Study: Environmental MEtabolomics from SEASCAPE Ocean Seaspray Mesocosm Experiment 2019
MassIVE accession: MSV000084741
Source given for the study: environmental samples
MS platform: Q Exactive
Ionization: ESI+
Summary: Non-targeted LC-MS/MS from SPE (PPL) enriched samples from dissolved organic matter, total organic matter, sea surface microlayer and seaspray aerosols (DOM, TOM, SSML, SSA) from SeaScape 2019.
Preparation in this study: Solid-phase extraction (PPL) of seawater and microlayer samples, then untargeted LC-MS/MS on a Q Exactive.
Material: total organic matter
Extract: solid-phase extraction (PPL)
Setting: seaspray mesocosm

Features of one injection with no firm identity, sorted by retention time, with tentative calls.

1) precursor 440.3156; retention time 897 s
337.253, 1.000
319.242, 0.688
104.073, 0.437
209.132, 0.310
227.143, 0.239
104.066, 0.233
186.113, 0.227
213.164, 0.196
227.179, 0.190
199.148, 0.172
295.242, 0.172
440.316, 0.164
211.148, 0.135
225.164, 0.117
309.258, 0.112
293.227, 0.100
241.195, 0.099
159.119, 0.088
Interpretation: Likely formula C28H45NO5 ([M+H-2H2O]+, ion C28H42NO3+). Likely class: Steroids and steroid derivatives.
Annotated peaks: 186.113 = C9H16NO3+; 199.148 = C15H19+; 209.132 = C16H17+; 211.148 = C16H19+; 213.164 = C16H21+; 225.164 = C17H21+; 227.143 = C16H19O+; 227.179 = C17H23+; 241.195 = C18H25+ (C10H17NO3 lost); 295.242 = C22H31+ (C6H11NO3 lost); 309.258 = C23H33+ (C5H9NO3 lost); 319.242 = C24H31+ (C4H11NO3 lost); 337.253 = C24H33O+ (C4H9NO2 lost); 440.316 = C28H42NO3+ precursor

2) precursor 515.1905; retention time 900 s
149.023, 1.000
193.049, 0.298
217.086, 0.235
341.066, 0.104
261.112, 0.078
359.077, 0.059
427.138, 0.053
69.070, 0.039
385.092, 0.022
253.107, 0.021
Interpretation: Best ion formula, uncertain: C27H31O10+.
Annotated peaks: 149.023 = C8H5O3+; 193.049 = C10H9O4+; 217.086 = C13H13O3+; 261.112 = C15H17O4+; 341.066 = C18H13O7+ (C9H18O3 lost); 427.138 = C23H23O8+ (C4H8O2 lost)

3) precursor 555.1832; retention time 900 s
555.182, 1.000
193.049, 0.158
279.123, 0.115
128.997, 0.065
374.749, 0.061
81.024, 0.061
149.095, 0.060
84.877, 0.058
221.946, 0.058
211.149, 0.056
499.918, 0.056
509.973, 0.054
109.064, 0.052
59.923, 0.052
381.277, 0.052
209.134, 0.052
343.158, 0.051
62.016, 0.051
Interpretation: Best ion formula, uncertain: C27H32NaO11+. This scan alone may not settle the call.

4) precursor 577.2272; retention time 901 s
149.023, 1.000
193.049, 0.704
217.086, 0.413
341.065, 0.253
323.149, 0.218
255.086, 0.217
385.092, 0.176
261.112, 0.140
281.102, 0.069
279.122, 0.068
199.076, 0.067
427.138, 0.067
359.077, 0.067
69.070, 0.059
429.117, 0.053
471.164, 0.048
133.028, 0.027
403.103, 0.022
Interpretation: Likely formula C29H36O12 ([M+H]+, ion C29H37O12+).
Annotated peaks: 69.070 = C5H9+; 149.023 = C8H5O3+; 193.049 = C10H9O4+; 199.076 = C13H11O2+; 217.086 = C13H13O3+; 255.086 = C12H15O6+; 261.112 = C15H17O4+; 279.122 = C15H19O5+; 281.102 = C14H17O6+; 323.149 = C17H23O6+; 341.065 = C18H13O7+; 385.092 = C20H17O8+ (C9H20O4 lost); 427.138 = C23H23O8+ (C6H14O4 lost); 429.117 = C22H21O9+ (C7H16O3 lost); 471.164 = C25H27O9+ (C4H10O3 lost)

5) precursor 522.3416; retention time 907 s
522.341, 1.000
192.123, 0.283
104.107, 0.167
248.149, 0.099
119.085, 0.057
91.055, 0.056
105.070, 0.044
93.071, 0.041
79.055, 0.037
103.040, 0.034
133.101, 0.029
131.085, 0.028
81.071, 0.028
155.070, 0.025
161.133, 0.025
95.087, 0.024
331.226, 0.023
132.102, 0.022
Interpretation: Likely formula C29H47NO7 ([M+H]+, ion C29H48NO7+).
Annotated peaks: 104.107 = C5H14NO+; 105.070 = C8H9+; 119.085 = C9H11+; 131.085 = C10H11+; 132.102 = C6H14NO2+; 133.101 = C10H13+; 155.070 = C8H11O3+; 161.133 = C12H17+; 192.123 = C8H18NO4+; 248.149 = C11H22NO5+; 331.226 = C21H31O3+ (C8H17NO4 lost); 522.341 = C29H48NO7+ precursor

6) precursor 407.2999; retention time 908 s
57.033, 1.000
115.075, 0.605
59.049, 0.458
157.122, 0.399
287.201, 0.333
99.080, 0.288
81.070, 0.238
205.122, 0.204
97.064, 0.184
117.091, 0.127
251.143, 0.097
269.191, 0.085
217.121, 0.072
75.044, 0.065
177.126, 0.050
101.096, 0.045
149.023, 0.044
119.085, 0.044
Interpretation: [M+H]+ of C21H42O7; a weak lead is C=CCOCC(C)OCC(C)OCC(C)OCC(C)OCC(C)OCC(C)O or something close to it.
Annotated peaks: 57.033 = C3H5O+; 59.049 = C3H7O+; 75.044 = C3H7O2+; 81.070 = C6H9+; 97.064 = C6H9O+; 99.080 = C6H11O+; 101.096 = C6H13O+; 115.075 = C6H11O2+; 117.091 = C6H13O2+; 119.085 = C9H11+; 157.122 = C9H17O2+; 177.126 = C12H17O+; 205.122 = C13H17O2+
Possible structures for C21H42O7 [M+H]+ (probability): C=CCOCC(C)OCC(C)OCC(C)OCC(C)OCC(C)OCC(C)O (35%); something else (65%)

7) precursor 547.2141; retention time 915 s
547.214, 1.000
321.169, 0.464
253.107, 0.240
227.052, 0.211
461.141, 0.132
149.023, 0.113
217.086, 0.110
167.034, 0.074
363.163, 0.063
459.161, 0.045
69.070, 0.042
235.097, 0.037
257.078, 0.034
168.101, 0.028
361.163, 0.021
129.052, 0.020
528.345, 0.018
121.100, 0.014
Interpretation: Likely formula C26H36O11 ([M+Na]+, ion C26H36NaO11+).
Annotated peaks: 69.070 = C5H9+; 129.052 = C4H10NaO3+; 149.023 = C8H5O3+; 167.034 = C8H7O4+; 217.086 = C13H13O3+; 227.052 = C8H12NaO6+; 235.097 = C13H15O4+; 253.107 = C13H17O5+; 257.078 = C13H14NaO4+; 321.169 = C18H25O5+; 361.163 = C18H26NaO6+ (C8H10O5 lost); 363.163 = C16H27O9+ (C10H9NaO2 lost); 459.161 = C22H28NaO9+ (C4H8O2 lost); 461.141 = C21H26NaO10+ (C5H10O lost); 547.214 = C26H36NaO11+ precursor

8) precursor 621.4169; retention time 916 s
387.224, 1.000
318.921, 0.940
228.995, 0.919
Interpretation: The ion is C30H62NaO11+. Another ion of the same compound would help confirm this.

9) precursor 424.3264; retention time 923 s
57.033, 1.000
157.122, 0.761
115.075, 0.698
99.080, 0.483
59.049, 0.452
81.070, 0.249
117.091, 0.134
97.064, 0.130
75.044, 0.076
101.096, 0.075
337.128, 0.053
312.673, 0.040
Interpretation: [M+NH4]+ of C21H42O7; best candidate, uncertain: C=CCOCC(C)OCC(C)OCC(C)OCC(C)OCC(C)OCC(C)O.
Annotated peaks: 57.033 = C3H5O+; 59.049 = C3H7O+; 75.044 = C3H7O2+; 81.070 = C6H9+; 97.064 = C6H9O+; 99.080 = C6H11O+; 101.096 = C6H13O+; 115.075 = C6H11O2+; 117.091 = C6H13O2+; 157.122 = C9H17O2+
Possible structures for C21H42O7 [M+NH4]+ (probability): C=CCOCC(C)OCC(C)OCC(C)OCC(C)OCC(C)OCC(C)O (62%); C=CCOC(C)COC(C)COC(C)COC(C)COC(C)COC(C)CO (in silico) (3%); something else (35%)

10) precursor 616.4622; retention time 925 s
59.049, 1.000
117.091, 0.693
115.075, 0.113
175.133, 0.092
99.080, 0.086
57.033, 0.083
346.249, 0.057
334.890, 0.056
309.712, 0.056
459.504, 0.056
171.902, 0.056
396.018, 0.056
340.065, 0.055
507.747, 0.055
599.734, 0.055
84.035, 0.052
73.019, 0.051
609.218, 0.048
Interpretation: [M+NH4]+ of C30H62O11; best candidate, uncertain: PPG (10), CC(O)COC(C)COC(C)COC(C)COC(C)COC(C)COC(C)COC(C)COC(C)COC(C)CO. Likely class: Organooxygen compounds. This scan alone may not settle the call.
Annotated peaks: 57.033 = C3H5O+; 59.049 = C3H7O+; 99.080 = C6H11O+; 115.075 = C6H11O2+; 117.091 = C6H13O2+; 175.133 = C9H19O3+
Possible structures for C30H62O11 [M+NH4]+ (probability): PPG (10), CC(O)COC(C)COC(C)COC(C)COC(C)COC(C)COC(C)COC(C)COC(C)COC(C)CO (56%); something else (44%)

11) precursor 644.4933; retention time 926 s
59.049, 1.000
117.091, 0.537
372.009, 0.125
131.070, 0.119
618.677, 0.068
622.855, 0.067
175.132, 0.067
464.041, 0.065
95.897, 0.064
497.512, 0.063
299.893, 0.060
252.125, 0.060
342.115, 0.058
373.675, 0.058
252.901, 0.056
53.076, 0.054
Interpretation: [M+NH4]+ of C32H66O11; best candidate, uncertain: CCOC(C)COC(C)COC(C)COC(C)COC(C)COC(C)COC(C)COC(C)COC(C)COC(C)CO. Likely class: Organooxygen compounds. This scan alone may not settle the call.
Annotated peaks: 59.049 = C3H7O+; 117.091 = C6H13O2+; 131.070 = C6H11O3+; 175.132 = C9H19O3+
Possible structures for C32H66O11 [M+NH4]+ (probability): CCOC(C)COC(C)COC(C)COC(C)COC(C)COC(C)COC(C)COC(C)COC(C)COC(C)CO (58%); something else (42%)

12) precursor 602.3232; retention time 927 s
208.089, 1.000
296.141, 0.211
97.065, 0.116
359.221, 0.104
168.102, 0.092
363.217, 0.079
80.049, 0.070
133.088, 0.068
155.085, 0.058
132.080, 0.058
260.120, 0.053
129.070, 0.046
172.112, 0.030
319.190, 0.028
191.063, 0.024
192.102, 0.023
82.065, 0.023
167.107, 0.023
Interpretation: By mass alone: 168.102 C9H14NO2+, 155.085 C12H11+, 132.080 C9H10N+, 97.065 C6H9O+, 80.049 C5H6N+. Formula candidates: C33H49NO7P+ (score 0.26, explains 97%).

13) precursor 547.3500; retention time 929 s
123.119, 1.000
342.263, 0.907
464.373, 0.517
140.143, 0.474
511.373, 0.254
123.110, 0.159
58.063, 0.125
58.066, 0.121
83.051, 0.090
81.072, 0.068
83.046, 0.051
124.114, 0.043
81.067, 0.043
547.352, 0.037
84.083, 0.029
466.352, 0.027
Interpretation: Losses from the precursor: HCl to 511.373. By mass alone: 140.143 C9H18N+.

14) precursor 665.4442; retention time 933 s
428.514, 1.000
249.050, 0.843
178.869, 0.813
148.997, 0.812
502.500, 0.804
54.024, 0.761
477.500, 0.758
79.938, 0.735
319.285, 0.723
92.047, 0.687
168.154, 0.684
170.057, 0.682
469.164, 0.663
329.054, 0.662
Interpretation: Best ion formula, uncertain: C32H66NaO12+. Another ion of the same compound would help confirm this.

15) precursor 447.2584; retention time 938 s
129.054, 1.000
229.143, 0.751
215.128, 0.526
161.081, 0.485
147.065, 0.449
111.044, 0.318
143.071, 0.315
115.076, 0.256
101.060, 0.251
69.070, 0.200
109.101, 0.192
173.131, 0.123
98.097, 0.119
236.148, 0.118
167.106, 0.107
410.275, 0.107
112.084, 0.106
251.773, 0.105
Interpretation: Likely formula C22H38O9 ([M+H]+, ion C22H39O9+).
Annotated peaks: 69.070 = C5H9+; 101.060 = C5H9O2+; 109.101 = C8H13+; 111.044 = C6H7O2+; 115.076 = C6H11O2+; 129.054 = C6H9O3+; 143.071 = C7H11O3+; 147.065 = C6H11O4+; 161.081 = C7H13O4+; 167.106 = C10H15O2+; 173.131 = C13H17+; 215.128 = C11H19O4+; 229.143 = C12H21O4+

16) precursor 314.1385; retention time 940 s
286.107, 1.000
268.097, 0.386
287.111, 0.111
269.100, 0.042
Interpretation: [M+H]+ of C18H19NO4, probably Coumarin 314, CCOC(=O)c1cc2cc3c4c(c2oc1=O)CCCN4CCC3. Likely class: Coumarins and derivatives.
Annotated peaks: 268.097 = C16H14NO3+ (C2H6O lost); 286.107 = C16H16NO4+ (C2H4 lost)
Possible structures for C18H19NO4 [M+H]+ (probability): Coumarin 314, CCOC(=O)c1cc2cc3c4c(c2oc1=O)CCCN4CCC3 (86%); something else (14%)

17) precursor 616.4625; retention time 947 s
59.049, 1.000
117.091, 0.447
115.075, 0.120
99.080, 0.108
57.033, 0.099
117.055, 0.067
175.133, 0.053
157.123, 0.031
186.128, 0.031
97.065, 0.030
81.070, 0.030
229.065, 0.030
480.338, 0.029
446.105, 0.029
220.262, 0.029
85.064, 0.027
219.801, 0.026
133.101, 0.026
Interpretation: [M+NH4]+ of C30H62O11, probably PPG (10), CC(O)COC(C)COC(C)COC(C)COC(C)COC(C)COC(C)COC(C)COC(C)COC(C)CO. Likely class: Organooxygen compounds.
Annotated peaks: 57.033 = C3H5O+; 59.049 = C3H7O+; 99.080 = C6H11O+; 115.075 = C6H11O2+; 117.055 = C5H9O3+; 117.091 = C6H13O2+; 175.133 = C9H19O3+
Possible structures for C30H62O11 [M+NH4]+ (probability): PPG (10), CC(O)COC(C)COC(C)COC(C)COC(C)COC(C)COC(C)COC(C)COC(C)COC(C)CO (79%); CC(O)COC(C)COC(C)COC(C)COC(C)COCC(C)OCC(C)OCC(C)OCC(C)OCC(C)O (6%); something else (15%)

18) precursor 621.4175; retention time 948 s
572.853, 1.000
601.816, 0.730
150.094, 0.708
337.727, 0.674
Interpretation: The ion is C30H62NaO11+. Another ion of the same compound would help confirm this.

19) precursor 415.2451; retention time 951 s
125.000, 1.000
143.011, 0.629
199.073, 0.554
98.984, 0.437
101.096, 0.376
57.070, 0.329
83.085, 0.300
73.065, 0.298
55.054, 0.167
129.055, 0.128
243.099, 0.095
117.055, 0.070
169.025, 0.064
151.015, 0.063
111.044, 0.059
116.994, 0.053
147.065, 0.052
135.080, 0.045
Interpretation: Likely formula C18H39O8P ([M+H]+, ion C18H40O8P+). Likely class: Organic phosphoric acids and derivatives.
Annotated peaks: 55.054 = C4H7+; 57.070 = C4H9+; 73.065 = C4H9O+; 83.085 = C6H11+; 98.984 = H4O4P+; 101.096 = C6H13O+; 111.044 = C6H7O2+; 117.055 = C5H9O3+; 125.000 = C2H6O4P+; 129.055 = C6H9O3+; 135.080 = C9H11O+; 143.011 = C2H8O5P+; 147.065 = C6H11O4+; 151.015 = C4H8O4P+; 169.025 = C4H10O5P+; 199.073 = C6H16O5P+; 243.099 = C8H20O6P+ (C10H20O2 lost)
Possible structures for C18H39O8P [M+H]+ (probability): bis(2-butoxyethyl) 2-(3-hydroxybutoxy)ethyl phosphate, CCCCOCCOP(=O)(OCCOCCCC)OCCOCCC(C)O (20%); bis(2-butoxyethyl) 2-(4-hydroxybutoxy)ethyl phosphate, CCCCOCCOP(=O)(OCCOCCCC)OCCOCCCCO (11%); bis(2-butoxyethyl) 2-(2-hydroxybutoxy)ethyl phosphate, CCCCOCCOP(=O)(OCCOCCCC)OCCOCC(O)CC (in silico) (3%); bis(2-butoxyethyl) 2-(1-hydroxybutoxy)ethyl phosphate, CCCCOCCOP(=O)(OCCOCCCC)OCCOC(O)CCC (3%); something else (63%)

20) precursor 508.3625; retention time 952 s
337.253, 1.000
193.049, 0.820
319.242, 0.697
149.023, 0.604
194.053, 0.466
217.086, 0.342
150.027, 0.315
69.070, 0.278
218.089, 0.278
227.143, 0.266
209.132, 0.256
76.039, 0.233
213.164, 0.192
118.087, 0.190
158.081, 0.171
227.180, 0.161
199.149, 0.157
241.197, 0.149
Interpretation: The ion is C29H50NO6+. Likely class: Steroids and steroid derivatives.
Annotated peaks: 69.070 = C5H9+; 76.039 = C2H6NO2+; 118.087 = C5H12NO2+; 149.023 = C8H5O3+; 158.081 = C7H12NO3+; 193.049 = C10H9O4+; 199.149 = C15H19+; 209.132 = C16H17+; 213.164 = C16H21+; 217.086 = C13H13O3+; 227.143 = C16H19O+; 227.180 = C17H23+

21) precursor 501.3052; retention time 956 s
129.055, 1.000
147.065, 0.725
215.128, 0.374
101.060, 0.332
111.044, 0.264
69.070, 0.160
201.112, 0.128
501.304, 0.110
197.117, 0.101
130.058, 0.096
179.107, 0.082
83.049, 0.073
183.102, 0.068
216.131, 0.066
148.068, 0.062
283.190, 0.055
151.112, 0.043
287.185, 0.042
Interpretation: Best ion formula, uncertain: C26H45O9+.
Annotated peaks: 69.070 = C5H9+; 83.049 = C5H7O+; 101.060 = C5H9O2+; 111.044 = C6H7O2+; 129.055 = C6H9O3+; 147.065 = C6H11O4+; 151.112 = C10H15O+; 179.107 = C11H15O2+; 183.102 = C10H15O3+; 197.117 = C11H17O3+; 201.112 = C10H17O4+; 215.128 = C11H19O4+; 283.190 = C16H27O4+; 287.185 = C15H27O5+; 501.304 = C26H45O9+ precursor

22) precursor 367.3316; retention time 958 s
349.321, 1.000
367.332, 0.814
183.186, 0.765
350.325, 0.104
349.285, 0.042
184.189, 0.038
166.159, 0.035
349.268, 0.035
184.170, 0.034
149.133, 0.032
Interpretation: [M+H]+ of C22H42N2O2, probably 1,13-diazacyclotetracosane-2,14-dione, O=C1CCCCCCCCCCNC(=O)CCCCCCCCCCN1.
Annotated peaks: 183.186 = C11H23N2+ (C11H20O2 lost); 349.321 = C22H41N2O+ (H2O lost); 367.332 = C22H43N2O2+ precursor
Possible structures for C22H42N2O2 [M+H]+ (probability): 1,13-diazacyclotetracosane-2,14-dione, O=C1CCCCCCCCCCNC(=O)CCCCCCCCCCN1 (76%); something else (24%)

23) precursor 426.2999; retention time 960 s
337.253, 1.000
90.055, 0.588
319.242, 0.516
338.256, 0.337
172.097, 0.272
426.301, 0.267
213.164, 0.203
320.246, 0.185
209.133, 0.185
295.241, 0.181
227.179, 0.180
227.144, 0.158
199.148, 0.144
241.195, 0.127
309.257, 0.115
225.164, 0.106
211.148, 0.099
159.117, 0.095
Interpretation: Likely formula C27H43NO5 ([M+H-2H2O]+, ion C27H40NO3+).
Annotated peaks: 90.055 = C3H8NO2+; 159.117 = C12H15+; 172.097 = C8H14NO3+; 199.148 = C15H19+; 209.133 = C16H17+; 211.148 = C16H19+; 213.164 = C16H21+; 225.164 = C17H21+; 227.144 = C16H19O+ (C11H21NO2 lost); 227.179 = C17H23+ (C10H17NO3 lost); 241.195 = C18H25+ (C9H15NO3 lost); 295.241 = C22H31+ (C5H9NO3 lost); 309.257 = C23H33+ (C4H7NO3 lost); 319.242 = C24H31+ (C3H9NO3 lost); 337.253 = C24H33O+ (C3H7NO2 lost); 426.301 = C27H40NO3+ precursor

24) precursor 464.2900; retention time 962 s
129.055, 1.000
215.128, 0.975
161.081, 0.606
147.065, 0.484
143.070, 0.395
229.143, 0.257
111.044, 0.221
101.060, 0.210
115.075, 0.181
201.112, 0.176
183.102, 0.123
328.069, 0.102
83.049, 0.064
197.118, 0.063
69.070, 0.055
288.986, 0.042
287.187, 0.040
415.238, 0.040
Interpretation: By mass alone: 161.081 C7H13O4+, 147.065 C6H11O4+, 143.070 C7H11O3+, 129.055 C6H9O3+, 115.075 C6H11O2+, 111.044 C6H7O2+, 101.060 C5H9O2+, 83.049 C5H7O+, 69.070 C5H9+.

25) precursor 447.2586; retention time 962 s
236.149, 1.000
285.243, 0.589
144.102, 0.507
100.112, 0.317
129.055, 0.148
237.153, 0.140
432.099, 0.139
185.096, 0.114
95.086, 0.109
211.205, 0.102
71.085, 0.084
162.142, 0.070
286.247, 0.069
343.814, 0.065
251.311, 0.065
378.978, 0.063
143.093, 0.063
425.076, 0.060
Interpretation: Best ion formula, uncertain: C22H39O9+. This scan alone may not settle the call.
